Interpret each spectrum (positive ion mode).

Scan(spectrumId="F1", selectedIonMz=490.2912, chargeState="1+", peaks=[(70.0654, 28), (72.0811, 503, "C4H10N+"), (86.0965, 44, "C5H12N+"), (116.0707, 20), (120.0808, 26), (137.0597, 346, "C8H9O2+"), (138.0630, 30), (179.0702, 111, "C10H11O3+"), (249.1596, 62, "C14H21N2O2+"), (250.1436, 999, "C14H20NO3+"), (251.1469, 150), (267.1700, 806, "C14H23N2O3+"), (268.1732, 121), (445.2334, 588, "C24H33N2O6+ (C2H7N lost)"), (446.2366, 179)])
Best ion formula, uncertain: C26H40N3O6+. RT 171 s.

Scan(spectrumId="F2", selectedIonMz=350.2025, chargeState="1+", peaks=[(60.0449, 114, "C2H6NO+"), (70.0655, 379, "C4H8N+"), (72.0812, 191, "C4H10N+"), (81.0700, 128, "C6H9+"), (84.0809, 999, "C5H10N+"), (86.0965, 434, "C5H12N+"), (93.0701, 140, "C7H9+"), (95.0855, 158, "C7H11+"), (105.0700, 120, "C8H9+"), (107.0855, 158, "C8H11+"), (109.1014, 120, "C8H13+"), (116.0706, 230, "C5H10NO2+"), (120.0806, 179, "C8H10N+"), (121.1013, 140, "C9H13+"), (131.0857, 114, "C10H11+"), (133.1015, 123, "C10H13+"), (136.0618, 135), (145.1012, 156, "C11H13+"), (147.1168, 140, "C11H15+"), (190.1228, 162, "C12H16NO+ (C4H13N2NaO3 lost)"), (269.1893, 146), (287.1998, 167), (289.1795, 109), (304.2010, 425, "C15H27N3NaO2+ (CH2O2 lost)"), (305.2060, 178), (331.1896, 160), (333.2062, 148), (350.2001, 145)])
Best ion formula, uncertain: C16H29N3NaO4+. This spectrum alone may not be enough to confirm it. RT 164 s.

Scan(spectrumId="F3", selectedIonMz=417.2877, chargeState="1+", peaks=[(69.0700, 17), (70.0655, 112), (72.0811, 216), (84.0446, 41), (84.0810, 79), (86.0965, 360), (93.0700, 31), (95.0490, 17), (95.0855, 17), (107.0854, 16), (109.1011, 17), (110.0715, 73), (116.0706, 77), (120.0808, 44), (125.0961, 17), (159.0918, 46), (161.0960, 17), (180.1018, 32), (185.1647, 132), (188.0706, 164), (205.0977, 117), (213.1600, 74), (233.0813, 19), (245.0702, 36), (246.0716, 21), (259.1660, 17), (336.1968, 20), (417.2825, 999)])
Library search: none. Candidate ion formulas, none certain: C21H42N2O4P+, score 0.13. Low-mass fragments fit 159.0918 C10H11N2+, 120.0808 C8H10N+, 116.0706 C5H10NO2+, 93.0700 C7H9+, 86.0965 C5H12N+, 84.0810 C5H10N+, 84.0446 C4H6NO+, 72.0811 C4H10N+, 70.0655 C4H8N+. Often a marker: 86.0965 (leucine or isoleucine immonium), 84.0810 (lysine or pipecolate immonium), 70.0655 (proline immonium); isomers are possible. RT 165 s.

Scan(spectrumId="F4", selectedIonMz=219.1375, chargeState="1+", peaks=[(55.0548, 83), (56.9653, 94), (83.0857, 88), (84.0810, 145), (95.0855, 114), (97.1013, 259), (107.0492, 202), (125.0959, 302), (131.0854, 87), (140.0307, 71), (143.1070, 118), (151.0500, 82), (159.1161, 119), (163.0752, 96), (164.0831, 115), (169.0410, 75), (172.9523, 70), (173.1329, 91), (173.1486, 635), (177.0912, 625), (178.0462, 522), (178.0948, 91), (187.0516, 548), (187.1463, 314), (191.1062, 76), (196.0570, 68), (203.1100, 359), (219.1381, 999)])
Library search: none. Formula: undetermined. Mass differences fit C3H6 to 177.0912, CH2O2 to 173.1329, C4H8 to 163.0752, C2H4O2 to 159.1161. Low-mass fragments fit 173.1329 C13H17+, 159.1161 C12H15+, 143.1070 C8H15O2+, 131.0854 C10H11+, 107.0492 C7H7O+, 97.1013 C7H13+, 95.0855 C7H11+, 84.0810 C5H10N+, 83.0857 C6H11+, 55.0548 C4H7+. Often a marker: 84.0810 (lysine or pipecolate immonium); isomers are possible. RT 165 s.

Scan(spectrumId="F5", selectedIonMz=548.2032, chargeState="1+", peaks=[(70.0655, 166, "C4H8N+"), (72.0812, 85, "C4H10N+"), (84.0810, 76, "C5H10N+"), (86.0965, 180, "C5H12N+"), (104.0529, 37), (110.0714, 75, "C5H8N3+"), (116.0708, 110, "C5H10NO2+"), (120.0805, 92, "C8H10N+"), (136.0758, 40), (137.0596, 35), (156.0765, 43, "C6H10N3O2+"), (164.0707, 68, "C9H10NO2+"), (180.1021, 49, "C10H14NO2+"), (269.1295, 37), (343.1655, 999, "C19H23N2O4+"), (344.1686, 244), (466.2339, 239), (467.2365, 80)])
C29H30N3O8+; most likely C29H29N3O8 as [M+H]+. No structure assigned. This scan alone may not settle the call. RT 169 s.
Ranked candidates for C29H29N3O8 [M+H]+: CC(=O)NC1Cc2ccc(cc2)Oc2cc(ccc2O)CC(C(=O)O)N=C(O)C(Cc2ccc(O)cc2)N=C1O 13% | CC(=O)NC1Cc2cccc(c2)Oc2cc(ccc2O)CC(C(=O)O)NC(=O)C(Cc2ccc(O)cc2)NC1=O 11% | none of these 76%

Scan(spectrumId="F6", selectedIonMz=526.2174, chargeState="1+", peaks=[(70.0654, 369, "C4H8N+"), (72.0810, 156, "C4H10N+"), (84.0446, 93, "C4H6NO+"), (84.0809, 112, "C5H10N+"), (86.0966, 345, "C5H12N+"), (110.0713, 75, "C5H8N3+"), (114.0664, 150, "C4H8N3O+"), (116.0706, 154, "C5H10NO2+"), (120.0812, 163, "C8H10N+"), (140.0706, 140, "C7H10NO2+"), (150.0910, 64, "C9H12NO+"), (173.1290, 60, "C8H17N2O2+"), (180.1023, 61, "C10H14NO2+"), (204.0659, 87, "C11H10NO3+"), (244.1292, 77, "C10H18N3O4+"), (279.1125, 71, "C17H15N2O2+"), (293.0910, 91, "C17H13N2O3+"), (295.1076, 92, "C17H15N2O3+"), (313.1180, 192, "C17H17N2O4+"), (325.1180, 332, "C18H17N2O4+"), (326.1217, 63), (335.1028, 178, "C19H15N2O4+ (C8H17NO4 lost)"), (353.1134, 999, "C19H17N2O5+ (C8H15NO3 lost)"), (354.1170, 239), (385.1386, 114, "C20H21N2O6+ (C7H11NO2 lost)"), (473.3015, 70), (494.1912, 273, "C26H28N3O7+ (CH4O lost)"), (495.1973, 89)])
Best ion formula, uncertain: C27H32N3O8+. RT 167 s.

Scan(spectrumId="F7", selectedIonMz=437.2032, chargeState="1+", peaks=[(70.0655, 592, "C4H8N+"), (72.0811, 235, "C4H10N+"), (81.0699, 167, "C6H9+"), (84.0446, 134, "C4H6NO+"), (84.0809, 443, "C5H10N+"), (86.0965, 728, "C5H12N+"), (93.0699, 73, "C7H9+"), (95.0489, 109, "C6H7O+"), (95.0855, 77, "C7H11+"), (107.0494, 69, "C7H7O+"), (107.0855, 73, "C8H11+"), (109.0647, 119, "C7H9O+"), (109.1014, 131, "C8H13+"), (110.0712, 199), (111.0806, 130, "C7H11O+"), (116.0707, 346, "C5H10NO2+"), (120.0808, 426, "C8H10N+"), (121.1014, 129, "C9H13+"), (125.0961, 72, "C8H13O+"), (129.1022, 143, "C6H13N2O+"), (130.0861, 134, "C6H12NO2+"), (136.0755, 74, "C8H10NO+"), (148.1125, 156, "C10H14N+"), (149.0233, 69, "C8H5O3+"), (180.1021, 226, "C10H14NO2+"), (204.1020, 190, "C12H14NO2+"), (262.1560, 66, "C17H21NNa+ (C6H9NO5 lost)"), (437.2062, 999, "C23H30N2NaO5+ (precursor)")])
C23H30N2NaO5+; most likely C23H30N2O5 as [M+Na]+. No structure assigned. This ion alone may not settle the call. RT 168 s.

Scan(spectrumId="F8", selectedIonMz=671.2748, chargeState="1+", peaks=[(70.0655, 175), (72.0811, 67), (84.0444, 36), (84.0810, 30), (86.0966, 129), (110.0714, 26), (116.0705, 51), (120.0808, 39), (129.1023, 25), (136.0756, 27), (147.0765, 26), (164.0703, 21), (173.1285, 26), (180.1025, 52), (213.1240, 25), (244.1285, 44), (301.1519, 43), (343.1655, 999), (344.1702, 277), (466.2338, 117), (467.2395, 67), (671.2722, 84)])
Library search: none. Formula: undetermined. Low-mass fragments fit 116.0705 C5H10NO2+, 86.0966 C5H12N+, 72.0811 C4H10N+, 70.0655 C4H8N+. Often a marker: 70.0655 (proline immonium); isomers are possible. RT 166 s.

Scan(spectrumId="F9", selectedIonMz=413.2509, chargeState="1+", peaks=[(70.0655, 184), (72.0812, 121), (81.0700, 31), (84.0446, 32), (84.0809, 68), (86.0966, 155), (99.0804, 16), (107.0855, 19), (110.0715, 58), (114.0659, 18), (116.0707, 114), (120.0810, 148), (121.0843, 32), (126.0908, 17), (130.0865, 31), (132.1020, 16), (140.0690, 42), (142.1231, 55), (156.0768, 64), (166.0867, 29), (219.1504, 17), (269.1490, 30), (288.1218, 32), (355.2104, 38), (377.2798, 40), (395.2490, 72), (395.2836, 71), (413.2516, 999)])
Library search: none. Formula: undetermined. Low-mass fragments fit 142.1231 C8H16NO+, 132.1020 C6H14NO2+, 130.0865 C6H12NO2+, 120.0810 C8H10N+, 116.0707 C5H10NO2+, 114.0659 C4H8N3O+, 107.0855 C8H11+, 86.0966 C5H12N+, 84.0809 C5H10N+, 84.0446 C4H6NO+, 81.0700 C6H9+, 72.0812 C4H10N+, 70.0655 C4H8N+. Often a marker: 120.0810 (phenylalanine immonium), 86.0966 (leucine or isoleucine immonium), 84.0809 (lysine or pipecolate immonium); isomers are possible. RT 167 s.

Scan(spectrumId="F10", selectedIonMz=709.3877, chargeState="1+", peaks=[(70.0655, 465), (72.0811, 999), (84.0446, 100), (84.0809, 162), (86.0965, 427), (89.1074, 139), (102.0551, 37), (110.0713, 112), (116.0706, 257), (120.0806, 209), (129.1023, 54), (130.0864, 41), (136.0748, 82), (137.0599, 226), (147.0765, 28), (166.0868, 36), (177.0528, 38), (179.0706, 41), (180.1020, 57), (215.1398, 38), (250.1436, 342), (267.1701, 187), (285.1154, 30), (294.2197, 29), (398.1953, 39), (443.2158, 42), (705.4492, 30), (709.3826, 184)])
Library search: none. Formula: undetermined. Low-mass fragments fit 129.1023 C6H13N2O+, 120.0806 C8H10N+, 116.0706 C5H10NO2+, 89.1074 C4H13N2+, 86.0965 C5H12N+, 84.0809 C5H10N+, 84.0446 C4H6NO+, 72.0811 C4H10N+, 70.0655 C4H8N+. Often a marker: 120.0806 (phenylalanine immonium), 86.0965 (leucine or isoleucine immonium), 84.0809 (lysine or pipecolate immonium); isomers are possible. RT 168 s.

Scan(spectrumId="F11", selectedIonMz=337.1742, chargeState="1+", peaks=[(69.0702, 32), (72.0811, 39), (81.0700, 38), (84.0810, 55, "C5H10N+"), (85.0651, 33), (86.0966, 83, "C5H12N+"), (91.0541, 30), (93.0699, 37), (95.0491, 28), (95.0856, 52, "C7H11+"), (105.0699, 31), (107.0856, 39), (109.1011, 40), (111.0803, 34), (119.0855, 36), (120.0809, 35), (121.1015, 45, "C9H13+"), (124.0757, 178, "C7H10NO+"), (133.1014, 37), (136.0756, 87, "C8H10NO+"), (161.0959, 35), (164.0707, 999, "C9H10NO2+ (C8H15NO3 lost)"), (165.0739, 99), (182.0813, 926, "C9H12NO3+ (C8H13NO2 lost)"), (183.0847, 90), (189.0908, 31), (227.0813, 36), (283.1535, 30)])
Best ion formula, uncertain: C17H25N2O5+. This scan alone may not settle the call. RT 170 s.

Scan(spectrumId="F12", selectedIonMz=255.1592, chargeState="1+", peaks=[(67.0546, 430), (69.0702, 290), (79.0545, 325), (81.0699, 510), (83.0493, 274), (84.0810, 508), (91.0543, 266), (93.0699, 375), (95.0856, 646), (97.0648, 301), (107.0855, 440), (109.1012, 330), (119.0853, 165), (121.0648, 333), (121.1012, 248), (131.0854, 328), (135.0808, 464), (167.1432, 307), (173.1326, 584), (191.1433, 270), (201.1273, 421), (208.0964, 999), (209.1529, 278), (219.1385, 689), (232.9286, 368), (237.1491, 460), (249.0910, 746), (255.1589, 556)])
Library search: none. Formula: undetermined. Mass differences fit H2O to 237.1491, 2 H2O to 219.1385, 3 H2O to 201.1273, C6H10O4 to 109.1012. Low-mass fragments fit 167.1432 C11H19O+, 135.0808 C9H11O+, 121.1012 C9H13+, 119.0853 C9H11+, 109.1012 C8H13+, 107.0855 C8H11+, 95.0856 C7H11+, 93.0699 C7H9+, 91.0543 C7H7+, 84.0810 C5H10N+, 83.0493 C5H7O+, 81.0699 C6H9+, 79.0545 C6H7+, 69.0702 C5H9+, 67.0546 C5H7+. Often a marker: 91.0543 (benzyl or tropylium), 84.0810 (lysine or pipecolate immonium); isomers are possible. RT 164 s.

Scan(spectrumId="F13", selectedIonMz=392.2531, chargeState="1+", peaks=[(57.0704, 78, "C4H9+"), (70.0654, 135, "C4H8N+"), (71.0858, 77, "C5H11+"), (72.0809, 95, "C4H10N+"), (81.0701, 149, "C6H9+"), (84.0810, 104, "C5H10N+"), (85.0287, 82, "C4H5O2+"), (86.0965, 999, "C5H12N+"), (95.0493, 74, "C6H7O+"), (95.0855, 105, "C7H11+"), (99.0805, 77, "C6H11O+"), (109.1014, 79, "C8H13+"), (116.0708, 78, "C5H10NO2+"), (120.0808, 480, "C8H10N+"), (121.1011, 85, "C9H13+"), (125.0601, 84, "C7H9O2+"), (135.1168, 336, "C10H15+"), (149.0235, 496, "C8H5O3+"), (149.0598, 71, "C9H9O2+"), (177.1270, 87, "C12H17O+"), (195.1378, 213, "C12H19O2+ (C9H15N3O2 lost)"), (199.1803, 242, "C11H23N2O+ (C10H11NO3 lost)"), (227.1759, 77, "C12H23N2O2+ (C9H11NO2 lost)"), (233.1651, 293, "C14H21N2O+ (C7H13NO3 lost)"), (261.1607, 84, "C15H21N2O2+ (C6H13NO2 lost)"), (297.0757, 96), (357.0974, 252), (375.2639, 73)])
Tentatively Leu-Ile-Phe, CCC(C)C(NC(=O)C(N)CC(C)C)C(=O)NC(Cc1ccccc1)C(=O)O or a related isomer (C21H33N3O4, [M+H]+). RT 171 s.

Scan(spectrumId="F14", selectedIonMz=637.2847, chargeState="1+", peaks=[(55.0549, 71, "C4H7+"), (70.0655, 999, "C4H8N+"), (72.0811, 462, "C4H10N+"), (84.0446, 279, "C4H6NO+"), (84.0810, 298, "C5H10N+"), (86.0966, 881, "C5H12N+"), (102.0549, 77, "C4H8NO2+"), (110.0715, 164, "C5H8N3+"), (116.0705, 377, "C5H10NO2+"), (120.0809, 362, "C8H10N+"), (122.0604, 87, "C7H8NO+"), (124.0758, 92, "C7H10NO+"), (129.1022, 229, "C6H13N2O+"), (136.0758, 219, "C8H10NO+"), (140.0706, 625, "C7H10NO2+"), (148.0755, 521, "C9H10NO+"), (149.0792, 146), (166.0863, 170, "C9H12NO2+"), (180.1026, 152, "C10H14NO2+"), (185.1650, 160, "C10H21N2O+"), (213.1235, 497, "C10H17N2O3+"), (213.1598, 196, "C11H21N2O2+"), (287.1388, 279, "C16H19N2O3+"), (288.1418, 232, "C11H20N4O5+•"), (305.1492, 645, "C16H21N2O4+"), (306.1524, 599), (312.2274, 151, "C16H30N3O3+"), (452.2167, 75, "C25H30N3O5+ (C8H11NO4 lost)")])
Best ion formula, uncertain: C33H41N4O9+. This scan alone may not settle the call. RT 172 s.

Scan(spectrumId="F15", selectedIonMz=445.2337, chargeState="1+", peaks=[(72.0810, 580, "C4H10N+"), (73.0843, 24), (89.1073, 22), (137.0596, 485, "C8H9O2+"), (138.0629, 37), (179.0702, 158, "C10H11O3+"), (249.1595, 54, "C14H21N2O2+ (C10H12O4 lost)"), (250.1435, 999, "C14H20NO3+ (C10H13NO3 lost)"), (251.1468, 149), (267.1699, 742, "C14H23N2O3+ (C10H10O3 lost)"), (268.1731, 124), (445.2332, 220, "C24H33N2O6+ (precursor)")])
[M+H]+ of C24H32N2O6; best candidate, uncertain: JBIR-94, COc1cc(CCC(=O)NCCCCNC(=O)CCc2ccc(O)c(OC)c2)ccc1O. Class: Phenols. RT 170 s.
Ranked candidates for C24H32N2O6 [M+H]+: JBIR-94, COc1cc(CCC(=O)NCCCCNC(=O)CCc2ccc(O)c(OC)c2)ccc1O 70% | none of these 30%

Scan(spectrumId="F16", selectedIonMz=667.2999, chargeState="1+", peaks=[(70.0654, 999, "C4H8N+"), (72.0811, 568, "C4H10N+"), (84.0444, 205, "C4H6NO+"), (84.0810, 300, "C5H10N+"), (86.0965, 883, "C5H12N+"), (102.0550, 103, "C4H8NO2+"), (110.0714, 204, "C5H8N3+"), (116.0707, 351, "C5H10NO2+"), (120.0806, 348, "C8H10N+"), (124.0758, 77, "C7H10NO+"), (129.1021, 88, "C6H13N2O+"), (136.0759, 232, "C8H10NO+"), (140.0704, 218, "C7H10NO2+"), (148.0760, 80, "C9H10NO+"), (164.0707, 68, "C9H10NO2+"), (166.0869, 99, "C9H12NO2+"), (180.1021, 190, "C10H14NO2+"), (213.1228, 84, "C10H17N2O3+"), (287.1024, 101, "C15H15N2O4+"), (287.1383, 84, "C16H19N2O3+"), (305.1486, 106, "C16H21N2O4+"), (311.1389, 171, "C18H19N2O3+"), (337.1174, 336, "C19H17N2O4+"), (338.1253, 77), (452.2169, 105, "C25H30N3O5+"), (476.1807, 71, "C26H26N3O6+ (C8H17NO4 lost)"), (482.2301, 255), (494.1909, 160, "C26H28N3O7+ (C8H15NO3 lost)")])
Best ion formula, uncertain: C34H43N4O10+. This scan alone may not settle the call. RT 166 s.
Ranked candidates for C34H42N4O10 [M+H]+: Cc1c(C=O)[nH]c(Cc2[nH]c3c(c2C)C(=O)C(C(=O)O)C3c2[nH]c(CC3NC(=O)C(C(O)CO)C3C)c(C)c2CCC(=O)O)c1CCO (in silico) 7% | COC(=O)C1C(=O)C2=C(C)C(CC3NC(=O)C(C)=C3CCO)=NC2C1c1[nH]c(CC2NC(=O)C(C(O)CO)=C2C)c(C)c1CCC(=O)O 3% | none of these 90%

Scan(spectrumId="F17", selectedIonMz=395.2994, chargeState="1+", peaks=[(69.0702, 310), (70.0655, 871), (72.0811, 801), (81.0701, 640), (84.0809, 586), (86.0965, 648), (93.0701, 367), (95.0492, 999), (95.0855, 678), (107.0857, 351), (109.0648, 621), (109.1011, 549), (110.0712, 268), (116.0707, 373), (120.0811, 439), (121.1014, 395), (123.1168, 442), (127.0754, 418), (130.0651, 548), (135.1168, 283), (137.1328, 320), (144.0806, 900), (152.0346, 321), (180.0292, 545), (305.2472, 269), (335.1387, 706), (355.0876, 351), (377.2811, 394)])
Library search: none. Formula: undetermined. Low-mass fragments fit 144.0806 C10H10N+, 137.1328 C10H17+, 135.1168 C10H15+, 130.0651 C9H8N+, 123.1168 C9H15+, 121.1014 C9H13+, 120.0811 C8H10N+, 116.0707 C5H10NO2+, 110.0712 C5H8N3+, 109.1011 C8H13+, 107.0857 C8H11+, 95.0855 C7H11+, 93.0701 C7H9+, 86.0965 C5H12N+, 84.0809 C5H10N+, 81.0701 C6H9+, 72.0811 C4H10N+, 70.0655 C4H8N+, 69.0702 C5H9+. Often a marker: 130.0651 (indole methylene), 120.0811 (phenylalanine immonium), 110.0712 (histidine immonium); isomers are possible. RT 164 s.

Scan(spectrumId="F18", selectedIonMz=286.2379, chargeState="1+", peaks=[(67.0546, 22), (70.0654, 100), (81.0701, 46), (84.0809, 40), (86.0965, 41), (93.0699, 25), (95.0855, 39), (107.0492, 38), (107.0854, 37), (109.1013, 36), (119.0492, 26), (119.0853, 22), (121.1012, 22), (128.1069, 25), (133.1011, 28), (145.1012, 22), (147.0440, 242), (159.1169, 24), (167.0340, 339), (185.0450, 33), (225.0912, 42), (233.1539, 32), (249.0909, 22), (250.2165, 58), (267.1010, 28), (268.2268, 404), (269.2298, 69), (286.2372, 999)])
Best ion formula, uncertain: C16H32NO3+. RT 172 s.

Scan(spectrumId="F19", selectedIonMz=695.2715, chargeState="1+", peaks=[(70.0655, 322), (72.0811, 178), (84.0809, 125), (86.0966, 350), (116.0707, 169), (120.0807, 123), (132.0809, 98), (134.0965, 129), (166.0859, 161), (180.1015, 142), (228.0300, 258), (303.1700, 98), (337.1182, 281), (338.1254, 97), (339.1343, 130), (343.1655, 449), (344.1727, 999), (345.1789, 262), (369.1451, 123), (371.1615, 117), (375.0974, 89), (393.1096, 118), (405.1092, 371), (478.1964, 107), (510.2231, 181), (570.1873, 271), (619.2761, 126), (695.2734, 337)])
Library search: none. Formula: undetermined. Low-mass fragments fit 134.0965 C9H12N+, 132.0809 C9H10N+, 120.0807 C8H10N+, 116.0707 C5H10NO2+, 86.0966 C5H12N+, 84.0809 C5H10N+, 72.0811 C4H10N+, 70.0655 C4H8N+. Often a marker: 86.0966 (leucine or isoleucine immonium), 70.0655 (proline immonium); isomers are possible. RT 171 s.

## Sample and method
Sample origin: Mus musculus
Acquired on: Q Exactive
Study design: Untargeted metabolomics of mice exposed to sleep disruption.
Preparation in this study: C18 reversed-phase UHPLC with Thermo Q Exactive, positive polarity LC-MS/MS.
Strain: C57BL/6N
Method: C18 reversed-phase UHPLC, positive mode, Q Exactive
Treatment: sleep disruption (group not specified)
Title: ONR MouseStudy
Keywords: Sleep disruption
MassIVE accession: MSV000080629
